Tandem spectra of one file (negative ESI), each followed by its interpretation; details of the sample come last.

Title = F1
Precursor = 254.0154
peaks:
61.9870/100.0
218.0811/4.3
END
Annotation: Reads as inorganic or metal-containing ion. Confidence 0.65. Retention 642 s. Energy setting: 30.

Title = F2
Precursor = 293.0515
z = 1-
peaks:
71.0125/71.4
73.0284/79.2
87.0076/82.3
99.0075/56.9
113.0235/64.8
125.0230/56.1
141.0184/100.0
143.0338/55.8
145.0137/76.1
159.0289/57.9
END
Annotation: Best ion formula, uncertain: C10H13O10-. Confidence 0.87. Retention 607 s. Energy setting: 30.
Fragment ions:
- 159.0289 C6H7O5- (loss of C4H6O5)
- 145.0137 C5H5O5- (loss of C5H8O5)
- 143.0338 C6H7O4- (loss of C4H6O6)
- 141.0184 C6H5O4- (loss of C4H8O6)
- 125.0230 C6H5O3- (loss of C4H8O7)
- 113.0235 C5H5O3- (loss of C5H8O7)
- 99.0075 C4H3O3- (loss of C6H10O7)
- 87.0076 C3H3O3-
- 73.0284 C3H5O2-
- 71.0125 C3H3O2-

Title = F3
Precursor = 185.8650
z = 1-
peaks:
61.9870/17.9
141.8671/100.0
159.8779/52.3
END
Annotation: Reads as inorganic or metal-containing ion. Confidence 0.80. The spectrum may be mixed. Retention 839 s. Energy setting: 30.

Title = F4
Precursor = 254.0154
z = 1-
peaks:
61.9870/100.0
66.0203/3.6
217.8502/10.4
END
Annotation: Reads as inorganic or metal-containing ion. Confidence 0.65. Retention 857 s. Energy setting: 30.

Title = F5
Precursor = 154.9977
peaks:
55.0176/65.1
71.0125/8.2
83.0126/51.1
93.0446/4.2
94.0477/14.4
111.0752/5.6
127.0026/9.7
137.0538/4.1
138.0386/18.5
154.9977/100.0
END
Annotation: Best ion formula, uncertain: C6H3O5-. The call may need more than this one scan. Confidence 0.63. Retention 565 s. Energy setting: 30.
Fragment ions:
- 154.9977 C6H3O5- precursor
- 127.0026 C5H3O4- (loss of CO)
- 83.0126 C4H3O2- (loss of C2O3)
- 71.0125 C3H3O2- (loss of C3O3)
- 55.0176 C3H3O- (loss of C3O4)

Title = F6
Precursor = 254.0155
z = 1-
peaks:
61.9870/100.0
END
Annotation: Reads as inorganic or metal-containing ion. Confidence 0.65. Retention 783 s. Energy setting: 30.

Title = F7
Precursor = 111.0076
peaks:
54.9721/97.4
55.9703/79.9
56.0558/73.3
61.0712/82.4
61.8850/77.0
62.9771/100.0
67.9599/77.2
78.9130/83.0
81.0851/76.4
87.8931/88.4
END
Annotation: Reads as inorganic or metal-containing ion. Confidence 0.65. Retention 591 s. Energy setting: 30.

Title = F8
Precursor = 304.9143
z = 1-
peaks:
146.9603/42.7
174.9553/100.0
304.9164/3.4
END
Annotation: Reads as inorganic or metal-containing ion. A better scan would help confirm this. Confidence 0.78. Retention 634 s. Energy setting: 30.

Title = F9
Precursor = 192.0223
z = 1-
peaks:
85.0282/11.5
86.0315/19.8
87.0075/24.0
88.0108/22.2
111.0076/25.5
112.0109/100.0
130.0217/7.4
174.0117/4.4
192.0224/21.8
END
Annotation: Not annotated. Retention 607 s. Energy setting: 30.

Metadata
Organism: Arabidopsis thaliana
Acquired on: Thermo Q Exactive HF hybrid Orbitrap
Method: HILIC amide, negative mode
Material: plant tissue
Dataset: Arabidopsis Nit1 knockout metabolomics
